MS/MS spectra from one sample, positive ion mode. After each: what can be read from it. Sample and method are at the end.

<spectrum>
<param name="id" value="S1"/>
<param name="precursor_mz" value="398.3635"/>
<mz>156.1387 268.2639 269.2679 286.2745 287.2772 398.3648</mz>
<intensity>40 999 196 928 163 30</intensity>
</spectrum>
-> Ion C24H48NO3+, likely [M+H]+ of C24H47NO3; structure open. Observed at 5.3 min.
Peaks: 398.3648 precursor | 286.2745 C17H36NO2+ | 268.2639 C17H34NO+

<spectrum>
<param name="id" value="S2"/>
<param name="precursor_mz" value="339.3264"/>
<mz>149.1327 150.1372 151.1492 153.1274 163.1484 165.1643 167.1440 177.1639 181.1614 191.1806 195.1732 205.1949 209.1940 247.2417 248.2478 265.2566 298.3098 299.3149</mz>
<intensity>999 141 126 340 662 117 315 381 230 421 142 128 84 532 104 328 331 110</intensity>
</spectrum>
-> Ion C22H43O2+, likely [M+H]+ of C22H42O2; structure open. Likely class: Fatty Acyls. A better scan would help confirm this. Observed at 5.4 min.
Peaks: 177.1639 C13H21+ | 167.1440 C11H19O+ | 165.1643 C12H21+ | 163.1484 C12H19+ | 153.1274 C10H17O+ | 151.1492 C11H19+ | 149.1327 C11H17+

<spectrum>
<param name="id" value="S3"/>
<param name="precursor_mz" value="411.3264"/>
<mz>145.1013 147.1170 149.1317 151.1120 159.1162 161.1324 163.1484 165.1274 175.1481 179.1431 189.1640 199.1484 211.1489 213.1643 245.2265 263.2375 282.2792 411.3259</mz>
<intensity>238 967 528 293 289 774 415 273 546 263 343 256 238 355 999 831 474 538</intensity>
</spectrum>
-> Tentative composition C28H43O2+. Observed at 5.4 min.
Peaks: 411.3259 precursor | 263.2375 C18H31O+ | 245.2265 C18H29+ | 213.1643 C16H21+ | 211.1489 C16H19+ | 199.1484 C15H19+ | 189.1640 C14H21+ | 179.1431 C12H19O+ | 175.1481 C13H19+ | 165.1274 C11H17O+ | 163.1484 C12H19+ | 161.1324 C12H17+ | 159.1162 C12H15+ | 151.1120 C10H15O+ | 149.1317 C11H17+ | 147.1170 C11H15+ | 145.1013 C11H13+

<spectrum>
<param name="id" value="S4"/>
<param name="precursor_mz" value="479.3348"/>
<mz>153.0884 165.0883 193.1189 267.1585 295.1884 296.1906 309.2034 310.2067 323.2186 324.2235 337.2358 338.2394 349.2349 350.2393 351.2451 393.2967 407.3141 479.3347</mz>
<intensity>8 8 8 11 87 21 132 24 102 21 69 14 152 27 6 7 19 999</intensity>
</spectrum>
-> Tentative composition C26H48NaO6+. Observed at 5.4 min.
Peaks: 479.3347 precursor | 407.3141 C23H44NaO4+ (loss of C3H4O2) | 393.2967 C22H42NaO4+ (loss of C4H6O2) | 349.2349 C19H34NaO4+ | 337.2358 C18H34NaO4+ | 323.2186 C17H32NaO4+ | 309.2034 C16H30NaO4+ | 295.1884 C15H28NaO4+ | 267.1585 C15H23O4+ | 165.0883 C8H14NaO2+ | 153.0884 C7H14NaO2+

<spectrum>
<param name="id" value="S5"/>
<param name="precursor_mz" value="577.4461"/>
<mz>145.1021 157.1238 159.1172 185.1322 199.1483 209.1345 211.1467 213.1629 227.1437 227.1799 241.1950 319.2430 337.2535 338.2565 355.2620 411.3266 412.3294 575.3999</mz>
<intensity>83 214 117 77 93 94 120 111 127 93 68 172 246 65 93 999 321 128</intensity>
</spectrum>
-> Composition C35H61O6+; not identified further. A better scan would help confirm this. Much of the strong signal is not assigned to this ion. Observed at 5.4 min.

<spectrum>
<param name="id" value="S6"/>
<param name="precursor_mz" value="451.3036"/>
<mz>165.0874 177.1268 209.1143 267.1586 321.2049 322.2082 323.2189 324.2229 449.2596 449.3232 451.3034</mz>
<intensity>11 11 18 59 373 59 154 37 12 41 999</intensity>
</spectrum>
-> [M+Na]+ of C24H44O6; best candidate, uncertain: Triheptanoin, CCCCCCC(=O)OCC(COC(=O)CCCCCC)OC(=O)CCCCCC. Likely class: Glycerolipids. Observed at 5.4 min.
Possible structures for C24H44O6 [M+Na]+ (probability): Triheptanoin, CCCCCCC(=O)OCC(COC(=O)CCCCCC)OC(=O)CCCCCC (61%) | Sorbitan monooleate, CCCCCCCCC=CCCCCCCCC(=O)OCC(O)C1OCC(O)C1O (11%) | not listed (28%)
Peaks: 451.3034 precursor | 323.2189 C17H32NaO4+ | 321.2049 C17H30NaO4+ | 267.1586 C15H23O4+ | 209.1143 C10H18NaO3+

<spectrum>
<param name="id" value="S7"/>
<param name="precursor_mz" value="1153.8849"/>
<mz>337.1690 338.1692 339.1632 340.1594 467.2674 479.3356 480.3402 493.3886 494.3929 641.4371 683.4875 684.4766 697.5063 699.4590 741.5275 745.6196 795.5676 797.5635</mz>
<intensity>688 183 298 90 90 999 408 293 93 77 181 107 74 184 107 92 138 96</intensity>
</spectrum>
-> Tentative composition C70H121O12+. A better scan would help confirm this. Observed at 5.4 min.
Peaks: 745.6196 C43H85O9+ | 741.5275 C45H73O8+ | 697.5063 C43H69O7+ | 683.4875 C42H67O7+ | 493.3886 C30H53O5+ | 479.3356 C28H47O6+

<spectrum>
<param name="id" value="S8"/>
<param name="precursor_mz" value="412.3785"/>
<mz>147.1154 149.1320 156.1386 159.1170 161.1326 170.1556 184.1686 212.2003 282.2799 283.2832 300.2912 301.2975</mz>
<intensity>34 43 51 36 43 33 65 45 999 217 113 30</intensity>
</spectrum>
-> Ion C25H50NO3+, likely [M+H]+ of C25H49NO3; structure open. Observed at 5.5 min.
Peaks: 300.2912 C18H38NO2+ | 282.2799 C18H36NO+ | 212.2003 C13H26NO+ | 161.1326 C12H17+ | 156.1386 C9H18NO+ | 149.1320 C11H17+

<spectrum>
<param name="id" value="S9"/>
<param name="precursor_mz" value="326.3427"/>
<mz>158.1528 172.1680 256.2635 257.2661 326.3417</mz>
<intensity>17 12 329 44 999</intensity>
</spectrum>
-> Ion C21H44NO+, likely [M+H]+ of C21H43NO; structure open. Likely class: Fatty Acyls. Observed at 5.5 min.
Possible structures for C21H43NO [M+H]+ (probability): amylamine-C16:0, CCCCCCCCCCCCCCCC(=O)NCCCCC (16%) | N-(3-methylbutyl)hexadecanamide, CCCCCCCCCCCCCCCC(=O)NCCC(C)C (10%) | CCCCCCCCCCCCCCCC(=O)NCC(C)CC (in silico) (6%) | not listed (68%)
Peaks: 326.3417 precursor | 256.2635 C16H34NO+ (loss of C5H10)

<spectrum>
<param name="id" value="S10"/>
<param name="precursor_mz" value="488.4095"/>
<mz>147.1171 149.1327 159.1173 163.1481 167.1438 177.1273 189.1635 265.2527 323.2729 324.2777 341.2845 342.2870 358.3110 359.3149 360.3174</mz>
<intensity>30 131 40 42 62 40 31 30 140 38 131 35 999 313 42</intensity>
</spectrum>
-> Low-mass fragments fit 167.1438 C11H19O+, 149.1327 C11H17+. Observed at 5.6 min.

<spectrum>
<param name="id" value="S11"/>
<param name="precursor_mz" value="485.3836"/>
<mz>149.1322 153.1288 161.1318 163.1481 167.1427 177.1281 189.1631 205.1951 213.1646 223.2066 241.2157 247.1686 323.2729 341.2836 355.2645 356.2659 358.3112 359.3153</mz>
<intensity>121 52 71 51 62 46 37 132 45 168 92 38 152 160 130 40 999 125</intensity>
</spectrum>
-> Composition C28H53O6+; not identified further. A better scan would help confirm this. Observed at 5.7 min.

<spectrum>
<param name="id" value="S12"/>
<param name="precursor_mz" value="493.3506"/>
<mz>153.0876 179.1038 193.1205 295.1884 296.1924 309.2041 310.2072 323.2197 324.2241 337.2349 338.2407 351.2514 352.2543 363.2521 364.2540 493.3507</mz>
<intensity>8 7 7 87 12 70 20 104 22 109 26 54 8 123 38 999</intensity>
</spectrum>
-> Tentative composition C27H50NaO6+. Observed at 5.7 min.
Peaks: 493.3507 precursor | 363.2521 C20H36NaO4+ | 351.2514 C19H36NaO4+ | 337.2349 C18H34NaO4+ | 323.2197 C17H32NaO4+ | 309.2041 C16H30NaO4+ | 295.1884 C15H28NaO4+ | 193.1205 C10H18NaO2+ | 179.1038 C9H16NaO2+

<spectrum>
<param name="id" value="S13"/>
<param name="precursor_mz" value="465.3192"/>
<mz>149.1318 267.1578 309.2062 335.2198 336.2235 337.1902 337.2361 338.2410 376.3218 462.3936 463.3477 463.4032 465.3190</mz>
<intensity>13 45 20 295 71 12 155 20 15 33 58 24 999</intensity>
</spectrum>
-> Tentative composition C25H46NaO6+. Observed at 5.7 min.
Peaks: 465.3190 precursor | 335.2198 C18H32NaO4+ | 309.2062 C18H29O4+ | 267.1578 C13H24NaO4+ | 149.1318 C11H17+

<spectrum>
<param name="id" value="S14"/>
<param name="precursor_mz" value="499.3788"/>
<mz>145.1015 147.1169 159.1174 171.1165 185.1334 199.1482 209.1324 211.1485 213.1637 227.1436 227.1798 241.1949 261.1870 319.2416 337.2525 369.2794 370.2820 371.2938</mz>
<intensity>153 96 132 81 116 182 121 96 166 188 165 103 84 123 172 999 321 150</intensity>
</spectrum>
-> Tentative composition C32H51O4+. Observed at 5.8 min.
Peaks: 371.2938 C25H39O2+ | 369.2794 C25H37O2+ | 337.2525 C24H33O+ | 241.1949 C18H25+ | 227.1798 C17H23+ | 227.1436 C16H19O+ | 213.1637 C16H21+ | 211.1485 C16H19+ | 209.1324 C16H17+ | 199.1482 C15H19+ | 185.1334 C14H17+ | 171.1165 C13H15+ | 159.1174 C12H15+ | 147.1169 C11H15+ | 145.1015 C11H13+

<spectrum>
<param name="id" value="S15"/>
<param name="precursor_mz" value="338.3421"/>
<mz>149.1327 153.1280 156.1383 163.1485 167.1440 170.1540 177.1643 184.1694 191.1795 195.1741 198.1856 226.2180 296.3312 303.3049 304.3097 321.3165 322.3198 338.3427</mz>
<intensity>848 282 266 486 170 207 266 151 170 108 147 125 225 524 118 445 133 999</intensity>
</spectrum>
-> Ion C22H44NO+, likely [M+H]+ of C22H43NO; structure open. A better scan would help confirm this. Observed at 5.8 min.
Peaks: 338.3427 precursor | 321.3165 C22H41O+ (loss of NH3) | 303.3049 C22H39+ (loss of H2O + NH3) | 296.3312 C20H42N+ (loss of C2H2O) | 198.1856 C12H24NO+ | 195.1741 C13H23O+ | 184.1694 C11H22NO+ | 177.1643 C13H21+ | 170.1540 C10H20NO+ | 167.1440 C11H19O+ | 163.1485 C12H19+ | 156.1383 C9H18NO+ | 153.1280 C10H17O+ | 149.1327 C11H17+

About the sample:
Instrument: maXis
Study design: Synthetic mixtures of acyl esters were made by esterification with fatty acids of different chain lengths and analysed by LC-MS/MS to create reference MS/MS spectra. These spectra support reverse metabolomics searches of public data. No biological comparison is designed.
Sample: material: synthetic acyl ester mixture with fatty acid C7:0; run type: standard; method: LC-MS/MS, maXis Q-ToF, positive mode
Data set: Synthetic mixtures of acyl esters
